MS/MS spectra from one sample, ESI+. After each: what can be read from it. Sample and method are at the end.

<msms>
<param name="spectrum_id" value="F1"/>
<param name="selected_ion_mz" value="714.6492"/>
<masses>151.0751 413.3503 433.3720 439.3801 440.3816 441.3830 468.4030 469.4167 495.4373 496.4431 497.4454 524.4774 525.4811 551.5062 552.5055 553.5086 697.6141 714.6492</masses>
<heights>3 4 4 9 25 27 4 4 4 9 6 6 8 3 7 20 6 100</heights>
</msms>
Tentative composition C43H86NO6+. What was isolated is the M+2 isotope of that ion. RT = 9.4 min

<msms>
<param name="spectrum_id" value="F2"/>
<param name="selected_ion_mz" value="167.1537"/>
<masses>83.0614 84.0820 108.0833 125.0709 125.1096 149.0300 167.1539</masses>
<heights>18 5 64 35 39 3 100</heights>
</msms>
Tentative composition C10H19N2+. This spectrum alone may not be enough to confirm it. Much of the strong signal is not assigned to this ion. RT = 5.0 min

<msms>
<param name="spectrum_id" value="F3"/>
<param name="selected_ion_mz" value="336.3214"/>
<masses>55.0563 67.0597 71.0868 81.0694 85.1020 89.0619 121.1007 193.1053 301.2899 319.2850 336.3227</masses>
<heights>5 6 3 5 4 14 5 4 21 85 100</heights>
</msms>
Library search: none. No confident formula. Small ions: 121.1007 C9H13+, 81.0694 C6H9+. RT = 1.9 min

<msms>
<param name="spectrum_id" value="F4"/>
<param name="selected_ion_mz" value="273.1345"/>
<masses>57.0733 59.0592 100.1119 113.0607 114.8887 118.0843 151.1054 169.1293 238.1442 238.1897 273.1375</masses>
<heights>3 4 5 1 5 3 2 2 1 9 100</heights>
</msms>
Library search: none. No confident formula. Small ions: 113.0607 C6H9O2+, 100.1119 C6H14N+. RT = 0.7 min

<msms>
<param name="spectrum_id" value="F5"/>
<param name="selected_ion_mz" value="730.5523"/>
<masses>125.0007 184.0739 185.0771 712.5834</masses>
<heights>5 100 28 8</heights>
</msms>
Tentative composition C44H77NO5P+. Another ion of the same compound would help confirm this. (p = 0.65). RT = 6.0 min.
Assigned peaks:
184.0739 = C5H15NO4P+
125.0007 = C2H6O4P+

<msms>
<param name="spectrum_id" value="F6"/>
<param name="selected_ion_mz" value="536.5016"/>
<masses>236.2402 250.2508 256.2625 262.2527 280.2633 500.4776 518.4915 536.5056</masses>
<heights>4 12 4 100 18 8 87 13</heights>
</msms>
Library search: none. Formula candidates: C34H66NO3+ (score 0.93, explains 37%). The first would be C34H65NO3 as [M+H]+. If C34H66NO3+: fragment formulas: 280.2633 C18H34NO+, 262.2527 C18H32N+. Neutral losses: H2O to 518.4915. RT = 6.3 min

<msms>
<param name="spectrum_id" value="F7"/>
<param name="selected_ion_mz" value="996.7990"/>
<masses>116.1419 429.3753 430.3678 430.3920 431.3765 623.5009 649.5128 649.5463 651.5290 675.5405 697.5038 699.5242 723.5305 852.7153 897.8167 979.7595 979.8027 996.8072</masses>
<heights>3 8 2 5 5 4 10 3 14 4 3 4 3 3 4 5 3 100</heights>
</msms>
Ion formula C65H106NO6+; adduct and structure open. RT = 10.1 min

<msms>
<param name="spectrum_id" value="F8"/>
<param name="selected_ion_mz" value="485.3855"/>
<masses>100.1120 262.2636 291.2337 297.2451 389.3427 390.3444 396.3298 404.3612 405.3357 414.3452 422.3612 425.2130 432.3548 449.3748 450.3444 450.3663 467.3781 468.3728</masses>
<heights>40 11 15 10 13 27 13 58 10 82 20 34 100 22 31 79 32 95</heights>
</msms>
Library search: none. No confident formula. Neutral losses: H2O to 467.3781. Small ions: 100.1120 C6H14N+. RT = 0.9 min

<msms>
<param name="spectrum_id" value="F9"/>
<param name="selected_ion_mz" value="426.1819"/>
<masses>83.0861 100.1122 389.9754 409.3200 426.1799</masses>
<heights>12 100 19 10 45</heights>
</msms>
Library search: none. Formula candidates: C24H29NO4P+ (score 0.13, explains 62%). Small ions: 100.1122 C6H14N+, 83.0861 C6H11+. RT = 0.9 min

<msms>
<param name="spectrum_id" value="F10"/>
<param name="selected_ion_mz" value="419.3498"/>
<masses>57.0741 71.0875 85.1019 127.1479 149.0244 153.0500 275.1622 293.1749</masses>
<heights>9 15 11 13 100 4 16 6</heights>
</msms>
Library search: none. No confident formula. Small ions: 127.1479 C9H19+, 85.1019 C6H13+. RT = 4.9 min

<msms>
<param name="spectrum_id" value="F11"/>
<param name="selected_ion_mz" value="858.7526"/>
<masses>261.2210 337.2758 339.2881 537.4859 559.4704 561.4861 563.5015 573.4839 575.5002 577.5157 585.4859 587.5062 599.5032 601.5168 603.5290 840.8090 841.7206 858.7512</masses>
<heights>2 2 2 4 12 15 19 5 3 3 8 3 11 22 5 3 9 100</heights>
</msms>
Ion formula C54H100NO6+; adduct and structure open. RT = 10.1 min

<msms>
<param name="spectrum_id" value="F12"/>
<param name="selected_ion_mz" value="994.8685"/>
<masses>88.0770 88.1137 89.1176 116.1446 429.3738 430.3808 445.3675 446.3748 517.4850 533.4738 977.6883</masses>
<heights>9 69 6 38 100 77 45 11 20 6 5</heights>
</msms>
Tentative composition C64H114NO6+. What was isolated is the M+2 isotope of that ion. (p = 0.54). RT = 10.1 min

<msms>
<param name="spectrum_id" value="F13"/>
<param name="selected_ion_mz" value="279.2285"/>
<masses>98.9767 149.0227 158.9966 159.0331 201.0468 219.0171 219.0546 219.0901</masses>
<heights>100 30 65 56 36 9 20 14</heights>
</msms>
Tentative composition C16H32NaO2+. Another ion of the same compound would help confirm this. Much of the strong signal is not assigned to this ion. RT = 0.8 min

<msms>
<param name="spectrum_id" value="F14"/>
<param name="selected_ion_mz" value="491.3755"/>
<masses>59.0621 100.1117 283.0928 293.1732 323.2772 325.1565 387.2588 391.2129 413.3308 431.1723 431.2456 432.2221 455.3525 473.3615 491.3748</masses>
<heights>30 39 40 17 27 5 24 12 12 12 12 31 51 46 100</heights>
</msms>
Tentative composition C30H51O5+. A better scan would help confirm this. RT = 0.9 min

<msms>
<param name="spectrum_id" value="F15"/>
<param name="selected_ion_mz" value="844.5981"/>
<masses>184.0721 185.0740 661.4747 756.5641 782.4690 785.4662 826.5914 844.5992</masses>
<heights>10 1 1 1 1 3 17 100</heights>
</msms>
Tentative composition C46H85NO10P+. What was isolated is the M+2 isotope of that ion. RT = 4.6 min

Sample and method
Run type: pooled QC
Method: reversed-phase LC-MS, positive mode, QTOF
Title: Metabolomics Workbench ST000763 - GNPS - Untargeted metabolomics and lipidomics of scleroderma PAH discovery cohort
